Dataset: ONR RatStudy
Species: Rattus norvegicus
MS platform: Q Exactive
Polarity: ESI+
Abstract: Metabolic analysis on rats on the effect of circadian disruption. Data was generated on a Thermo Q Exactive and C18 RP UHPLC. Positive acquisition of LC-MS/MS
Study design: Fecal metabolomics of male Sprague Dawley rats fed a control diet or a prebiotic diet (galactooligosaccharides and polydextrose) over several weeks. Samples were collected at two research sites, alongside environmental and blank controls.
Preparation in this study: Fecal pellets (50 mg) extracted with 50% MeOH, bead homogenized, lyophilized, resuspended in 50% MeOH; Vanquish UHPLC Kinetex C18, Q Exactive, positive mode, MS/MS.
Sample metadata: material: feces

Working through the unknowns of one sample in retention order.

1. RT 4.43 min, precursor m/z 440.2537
trace, 0-5% at m/z 149.0963 [C10H13O+].
minor, 5-25% at m/z 122.0965 [C8H12N+] / 152.0708 [C8H10NO2+] / 194.0814 [C10H12NO3+] / 269.1647 [C17H21N2O+] / 288.1787 / 316.1736.
major, 25-60% at m/z 136.1122 [C9H14N+] / 287.1752 [C17H23N2O2+].
dominant, 60-100% at m/z 315.1699 [C18H23N2O3+].
Annotation: Tentative composition C25H34N3O4+. The call may need more than this one scan. Estimated probability 0.50.

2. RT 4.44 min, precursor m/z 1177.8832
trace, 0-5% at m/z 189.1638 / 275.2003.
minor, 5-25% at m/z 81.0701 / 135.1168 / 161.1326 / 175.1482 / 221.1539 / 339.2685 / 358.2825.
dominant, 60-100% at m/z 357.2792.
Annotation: Fragments with one fitting formula: 161.1326 C12H17+, 135.1168 C10H15+, 81.0701 C6H9+.

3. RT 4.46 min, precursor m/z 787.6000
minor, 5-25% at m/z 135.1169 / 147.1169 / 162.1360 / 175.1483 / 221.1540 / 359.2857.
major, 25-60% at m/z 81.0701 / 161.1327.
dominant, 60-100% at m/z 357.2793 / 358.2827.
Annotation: The ion is C48H81O8+. The selected precursor is its M+2 isotope peak. Estimated probability 0.92.

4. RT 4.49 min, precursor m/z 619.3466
trace, 0-5% at m/z 184.0736 / 328.1708 / 619.3480 [precursor].
minor, 5-25% at m/z 148.0734 [C7H11NNaO+] / 203.0875 / 316.1711 / 327.1678.
dominant, 60-100% at m/z 202.0840 [C10H13NNaO2+] / 315.1675.
Annotation: Likely Stercobilinogen, CCC1C(=O)NC(Cc2[nH]c(Cc3[nH]c(CC4NC(=O)C(C)C4CC)c(C)c3CCC(=O)O)c(CCC(=O)O)c2C)C1C (C33H48N4O6, [M+Na]+). Estimated probability 0.77.
Ranked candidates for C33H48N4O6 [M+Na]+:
- Stercobilinogen, CCC1C(=O)NC(Cc2[nH]c(Cc3[nH]c(CC4NC(=O)C(C)C4CC)c(C)c3CCC(=O)O)c(CCC(=O)O)c2C)C1C (77%)
- other (23%)

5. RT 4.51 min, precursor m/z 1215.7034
trace, 0-5% at m/z 328.1708 / 620.3500.
minor, 5-25% at m/z 148.0733 [C7H11NNaO+] / 203.0873 / 316.1710 / 327.1677 / 619.3469.
dominant, 60-100% at m/z 202.0839 / 315.1674.
Annotation: Tentative composition C66H96N8NaO12+. Likely class: Tetrapyrroles and derivatives. Estimated probability 0.88.
Ranked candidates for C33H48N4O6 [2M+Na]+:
- Stercobilinogen, CCC1C(=O)NC(Cc2[nH]c(Cc3[nH]c(CC4NC(=O)C(C)C4CC)c(C)c3CCC(=O)O)c(CCC(=O)O)c2C)C1C (30%)
- other (70%)

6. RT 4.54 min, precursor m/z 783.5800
minor, 5-25% at m/z 135.1169 [C10H15+] / 161.1326 [C12H17+] / 356.2666 / 358.2825.
major, 25-60% at m/z 159.1170 [C12H15+] / 355.2635 [C24H35O2+] / 374.2773 / 391.2845 [C24H39O4+].
dominant, 60-100% at m/z 357.2791 [C24H37O2+] / 373.2741 [C24H37O3+].
Annotation: Tentative composition C48H79O8+. Estimated probability 0.59.
Ranked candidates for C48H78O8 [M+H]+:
- CC(CCC(=O)OC1CCC2(C)C(C1)CC(O)C1C2CC(O)C2(C)C(C(C)CCC(=O)O)CCC12)C1CCC2C3CCC4CC(O)CCC4(C)C3CC(O)C12C (29%)
- CC(CCC(=O)O)C1CCC2C3C(O)CC4CC(OC(=O)CCC(C)C5CCC6C7C(O)CC8CC(O)CCC8(C)C7CC(O)C56C)CCC4(C)C3CCC12C (14%)
- CC(CCC(=O)OC1CCC2(C)C(C1)CC(O)C1C2CC(O)C2(C)C(C(C)CCC(=O)O)CCC12)C1CCC2C3C(O)CC4CC(O)CCC4(C)C3CCC12C (4%)
- other (53%)

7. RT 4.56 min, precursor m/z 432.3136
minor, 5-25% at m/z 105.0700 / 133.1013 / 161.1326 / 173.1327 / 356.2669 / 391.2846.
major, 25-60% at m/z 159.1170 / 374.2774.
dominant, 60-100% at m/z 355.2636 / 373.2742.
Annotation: Tentative formulas, best first: C26H42NO4+ (score 0.18, explains 85%). Fragments with one fitting formula: 173.1327 C13H17+, 161.1326 C12H17+, 159.1170 C12H15+, 105.0700 C8H9+.

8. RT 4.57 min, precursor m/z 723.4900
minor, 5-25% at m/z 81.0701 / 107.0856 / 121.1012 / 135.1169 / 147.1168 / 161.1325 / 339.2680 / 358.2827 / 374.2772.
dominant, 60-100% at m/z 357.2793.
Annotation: Fragments with one fitting formula: 161.1325 C12H17+, 147.1168 C11H15+, 135.1169 C10H15+, 107.0856 C8H11+, 81.0701 C6H9+.

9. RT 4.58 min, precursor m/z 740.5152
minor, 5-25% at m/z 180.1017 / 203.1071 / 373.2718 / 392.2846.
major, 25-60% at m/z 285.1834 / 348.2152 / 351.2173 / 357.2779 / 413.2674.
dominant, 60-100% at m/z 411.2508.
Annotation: Unassigned.

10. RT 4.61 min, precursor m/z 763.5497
minor, 5-25% at m/z 95.0856 [C7H11+] / 105.0700 [C8H9+] / 133.1013 / 145.1012 [C11H13+] / 159.1172 [C12H15+] / 337.2527 [C24H33O+] / 356.2659.
major, 25-60% at m/z 355.2637 [C24H35O2+] / 374.2784.
dominant, 60-100% at m/z 373.2743 [C24H37O3+].
Annotation: Tentative composition C48H75O7+. Another ion of the same compound would help confirm this. Estimated probability 0.51.

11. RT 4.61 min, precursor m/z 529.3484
trace, 0-5% at m/z 107.0856 [C8H11+] / 488.3150.
minor, 5-25% at m/z 95.0856 [C7H11+] / 109.1014 [C8H13+] / 140.0684 / 281.2256 / 345.2406 [C20H34NaO3+] / 493.3282 / 511.3412 [C30H48NaO5+ loss of H2O].
dominant, 60-100% at m/z 529.3539 [precursor].
Annotation: C30H50NaO6+; most likely C30H50O6 as [M+Na]+. No structure assigned. This scan alone may not settle the call. Estimated probability 0.89.

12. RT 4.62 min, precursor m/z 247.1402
trace, 0-5% at m/z 56.9653 / 95.0858 [C7H11+] / 147.1171 / 187.1486.
minor, 5-25% at m/z 125.0906 / 206.1142 [C7H16N3O4+ loss of C2H3N] / 215.1197 / 216.1373 / 224.1251.
dominant, 60-100% at m/z 124.0871 [C6H10N3+].
Annotation: Tentative composition C9H19N4O4+. The call may need more than this one scan. Estimated probability 0.67.

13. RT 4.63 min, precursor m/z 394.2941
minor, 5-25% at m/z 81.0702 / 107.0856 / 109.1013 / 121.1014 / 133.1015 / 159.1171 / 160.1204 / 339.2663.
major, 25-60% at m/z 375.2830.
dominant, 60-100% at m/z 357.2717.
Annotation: Fragments with one fitting formula: 159.1171 C12H15+, 109.1013 C8H13+, 107.0856 C8H11+, 81.0702 C6H9+.

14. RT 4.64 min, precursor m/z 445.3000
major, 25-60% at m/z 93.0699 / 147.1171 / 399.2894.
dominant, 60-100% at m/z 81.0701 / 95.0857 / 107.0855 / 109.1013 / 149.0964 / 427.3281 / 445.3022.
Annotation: Fragments with one fitting formula: 147.1171 C11H15+, 109.1013 C8H13+, 107.0855 C8H11+, 95.0857 C7H11+, 93.0699 C7H9+, 81.0701 C6H9+.

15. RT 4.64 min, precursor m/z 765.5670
minor, 5-25% at m/z 81.0701 [C6H9+] / 135.1169 [C10H15+] / 147.1169 [C11H15+] / 215.1798 [C16H23+] / 261.1849 [C17H25O2+] / 337.2526 [C24H33O+] / 339.2690 [C24H35O+] / 358.2827.
major, 25-60% at m/z 355.2636 [C24H35O2+].
dominant, 60-100% at m/z 357.2793 [C24H37O2+].
Annotation: [M+H]+ of C48H76O7; a weak lead is CC(CCC(=O)OC1CCC2(C)C(C1)CC(O)C1C2CCC2(C)C(C(C)CCC(=O)O)CCC12)C1CCC2C3C(=O)CC4CC(O)CCC4(C)C3CCC12C or something close to it. This scan alone may not settle the call. Estimated probability 0.51.
Ranked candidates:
- CC(CCC(=O)OC1CCC2(C)C(C1)CC(O)C1C2CCC2(C)C(C(C)CCC(=O)O)CCC12)C1CCC2C3C(=O)CC4CC(O)CCC4(C)C3CCC12C as [M+H]+ (22%)
- CC(CCC(=O)O)C1CCC2C3C(O)CC4CC(OC(=O)CCC(C)C5CCC6C7C(O)CC8CC(O)CCC8(C)C7CC(O)C56C)CCC4(C)C3CCC12C as [M+H-H2O]+ (7%)
- CC(CCC(=O)OC1CCC2(C)C(CCC3C2CC(O)C2(C)C(C(C)CCC(=O)O)CCC32)C1)C1CCC2C3CCC4CC(O)CCC4(C)C3CC(=O)C12C as [M+H]+ (4%)
- other (67%)

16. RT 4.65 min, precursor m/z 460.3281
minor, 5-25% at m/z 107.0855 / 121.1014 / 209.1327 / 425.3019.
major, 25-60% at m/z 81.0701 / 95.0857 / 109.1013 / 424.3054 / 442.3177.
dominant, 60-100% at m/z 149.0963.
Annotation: Tentative formulas, best first: C24H46NO7+ (score 0.73, explains 91%). The first would be C24H45NO7 as [M+H]+. Under C24H46NO7+: peaks explained: 442.3177 C24H44NO6+, 424.3054 C24H42NO5+, 209.1327 C16H17+, 149.0963 C10H13O+, 109.1013 C8H13+, 107.0855 C8H11+, 95.0857 C7H11+, 81.0701 C6H9+. Precursor loses H2O to 442.3177, 2 H2O to 424.3054.

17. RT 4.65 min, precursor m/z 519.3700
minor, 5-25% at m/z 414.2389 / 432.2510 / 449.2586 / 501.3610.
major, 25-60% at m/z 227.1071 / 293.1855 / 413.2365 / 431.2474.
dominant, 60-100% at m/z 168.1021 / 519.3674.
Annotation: Tentative composition C31H51O6+. This scan alone may not settle the call. Some main peaks are unassigned, so the spectrum may be mixed.

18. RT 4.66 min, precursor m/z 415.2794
minor, 5-25% at m/z 81.0701 [C6H9+] / 121.1013 / 135.1169 [C10H15+] / 147.1170 [C11H15+] / 161.1328 [C12H17+] / 337.2524 / 397.2725 [C24H38NaO3+ loss of H2O].
major, 25-60% at m/z 355.2638 [C24H35O2+ loss of H5NaO2].
dominant, 60-100% at m/z 357.2792 [C24H37O2+ loss of H3NaO2] / 415.2818 [precursor].
Annotation: [M+Na]+ of C24H40O4; probably ChenoDeoxyCholic acid, CC(CCC(=O)O)C1CCC2C3C(O)CC4CC(O)CCC4(C)C3CCC12C or a near isomer. Estimated probability 0.84.
Ranked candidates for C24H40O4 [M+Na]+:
- Deoxycholic acid, CC(CCC(=O)O)C1CCC2C3CCC4CC(O)CCC4(C)C3CC(O)C12C (30%)
- CC(CCC(=O)O)C1CCC2C3CCC4CC(O)CCC4(C)C3C(O)CC12C (7%)
- ChenoDeoxyCholic acid, CC(CCC(=O)O)C1CCC2C3C(O)CC4CC(O)CCC4(C)C3CCC12C (7%)
- other (56%)

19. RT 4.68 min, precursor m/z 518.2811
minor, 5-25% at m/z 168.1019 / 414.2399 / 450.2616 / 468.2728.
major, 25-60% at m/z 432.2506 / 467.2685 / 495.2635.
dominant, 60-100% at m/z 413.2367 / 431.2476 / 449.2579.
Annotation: Not annotated.

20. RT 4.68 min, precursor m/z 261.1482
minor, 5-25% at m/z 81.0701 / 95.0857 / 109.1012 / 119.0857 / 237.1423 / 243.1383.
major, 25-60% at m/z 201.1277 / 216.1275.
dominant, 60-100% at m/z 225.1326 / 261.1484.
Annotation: C16H21O3+; most likely C16H20O3 as [M+H]+. No structure assigned.

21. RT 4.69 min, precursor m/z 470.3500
major, 25-60% at m/z 93.0701 [C7H9+] / 107.0857 [C8H11+] / 121.1014 / 147.1169 [C11H15+] / 399.2883 [C26H39O3+ loss of H9NO3].
dominant, 60-100% at m/z 81.0701 [C6H9+] / 95.0856 [C7H11+] / 109.1014 [C8H13+] / 345.1812 / 453.2956.
Annotation: Tentative composition C26H48NO6+. This scan alone may not settle the call. Estimated probability 0.88.

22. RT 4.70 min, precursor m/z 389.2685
minor, 5-25% at m/z 107.0856 [C8H11+] / 119.0856 [C9H11+] / 335.2372 [C24H31O+ loss of 3 H2O] / 354.2514 / 372.2621.
major, 25-60% at m/z 215.1799 [C16H23+] / 326.2560 / 353.2480 [C24H33O2+ loss of 2 H2O] / 371.2585 [C24H35O3+ loss of H2O].
dominant, 60-100% at m/z 325.2527 [C23H33O+ loss of CH2O2 + H2O].
Annotation: [M+H]+ of C24H36O4; a weak lead is 3,12-Diketocholanic acid, CC(CCC(=O)O)C1CCC2C3CCC4CC(=O)CCC4(C)C3CC(=O)C12C or something close to it. Estimated probability 0.52.
Ranked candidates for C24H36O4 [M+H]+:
- 3,12-Diketocholanic acid, CC(CCC(=O)O)C1CCC2C3CCC4CC(=O)CCC4(C)C3CC(=O)C12C (40%)
- 7,12-Dioxo-5beta-cholan-24-oic acid, CC(CCC(=O)O)C1CCC2C3C(=O)CC4CCCCC4(C)C3CC(=O)C12C (4%)
- other (56%)

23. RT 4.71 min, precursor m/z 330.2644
major, 25-60% at m/z 81.0701 [C6H9+] / 95.0856 [C7H11+] / 97.1014 [C7H13+] / 98.9843 / 107.0856 [C8H11+] / 135.1171 [C10H15+] / 285.1854.
dominant, 60-100% at m/z 125.0963 [C8H13O+] / 189.1124 [C9H17O4+] / 277.2162 [C18H29O2+ loss of 2 H2O + NH3].
Annotation: C18H36NO4+; most likely C18H32O4 as [M+NH4]+. No structure assigned. This scan alone may not settle the call. Estimated probability 0.79.

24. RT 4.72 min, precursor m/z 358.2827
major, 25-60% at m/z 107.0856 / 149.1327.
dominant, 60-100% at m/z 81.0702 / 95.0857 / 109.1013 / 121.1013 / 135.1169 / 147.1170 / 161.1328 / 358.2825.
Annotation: Fragments with one fitting formula: 161.1328 C12H17+, 149.1327 C11H17+, 147.1170 C11H15+, 135.1169 C10H15+, 109.1013 C8H13+, 107.0856 C8H11+, 95.0857 C7H11+, 81.0702 C6H9+.

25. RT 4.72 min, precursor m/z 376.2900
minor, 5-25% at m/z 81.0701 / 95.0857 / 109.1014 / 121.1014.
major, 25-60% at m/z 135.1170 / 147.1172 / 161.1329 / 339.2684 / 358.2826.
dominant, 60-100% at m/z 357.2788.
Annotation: Fragments with one fitting formula: 161.1329 C12H17+, 147.1172 C11H15+, 135.1170 C10H15+, 109.1014 C8H13+, 95.0857 C7H11+, 81.0701 C6H9+.

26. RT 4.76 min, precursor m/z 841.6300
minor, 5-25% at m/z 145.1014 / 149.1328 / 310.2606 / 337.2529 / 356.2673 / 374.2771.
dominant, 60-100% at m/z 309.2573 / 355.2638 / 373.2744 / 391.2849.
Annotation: Fragments with one fitting formula: 149.1328 C11H17+, 145.1014 C11H13+.

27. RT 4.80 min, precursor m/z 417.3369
major, 25-60% at m/z 69.0703 [C5H9+] / 81.0702 [C6H9+] / 95.0858 [C7H11+] / 107.0857 [C8H11+] / 109.1015 [C8H13+] / 119.0857 [C9H11+] / 121.1013 / 381.3177 [C27H41O+ loss of 2 H2O] / 398.3147.
dominant, 60-100% at m/z 288.2041.
Annotation: The ion is C27H45O3+. Likely class: Steroids and steroid derivatives. Estimated probability 1.00.

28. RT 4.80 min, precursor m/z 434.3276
major, 25-60% at m/z 81.0701 [C6H9+] / 95.0857 [C7H11+] / 107.0857 [C8H11+] / 109.1013 [C8H13+] / 120.0889 / 121.1014 / 135.1169 [C10H15+] / 149.0963 [C10H13O+] / 397.3112.
dominant, 60-100% at m/z 119.0857 [C9H11+].
Annotation: Tentative composition C26H44NO4+. Estimated probability 0.78.

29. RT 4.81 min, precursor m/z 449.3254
major, 25-60% at m/z 59.0609 / 81.0702 [C6H9+] / 109.1014 [C8H13+] / 147.1169 [C11H15+] / 325.2528.
dominant, 60-100% at m/z 95.0856 [C7H11+] / 133.0650 [C9H9O+] / 371.2585 [C24H35O3+ loss of C3H10O2] / 395.2943 [C27H39O2+ loss of 3 H2O] / 413.3027.
Annotation: C27H45O5+; most likely C27H44O5 as [M+H]+. No structure assigned. Estimated probability 0.70.

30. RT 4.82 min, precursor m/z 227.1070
minor, 5-25% at m/z 91.0544 [C7H7+] / 121.0649 [C8H9O+] / 123.0443 [C7H7O2+] / 129.0701 [C10H9+ loss of C5H6O2] / 131.0857 [C10H11+ loss of C5H4O2] / 143.0857 [C11H11+ loss of C4H4O2] / 149.0600 [C9H9O2+ loss of C6H6] / 167.0857 [C13H11+ loss of C2H4O2].
major, 25-60% at m/z 117.0700 [C9H9+].
dominant, 60-100% at m/z 227.1071 [precursor].
Annotation: [M+H]+ of C15H14O2; best candidate, uncertain: Pinosylvin methyl ether, COc1cc(O)cc(C=Cc2ccccc2)c1. Estimated probability 0.65.
Ranked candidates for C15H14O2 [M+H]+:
- Pinosylvin methyl ether, COc1cc(O)cc(C=Cc2ccccc2)c1 (65%)
- C=C1C(OC)=CC(=O)C1C=Cc1ccccc1 (4%)
- 5-methoxy-2-[(E)-2-phenylethenyl]phenol, COc1ccc(C=Cc2ccccc2)c(O)c1 (3%)
- other (28%)
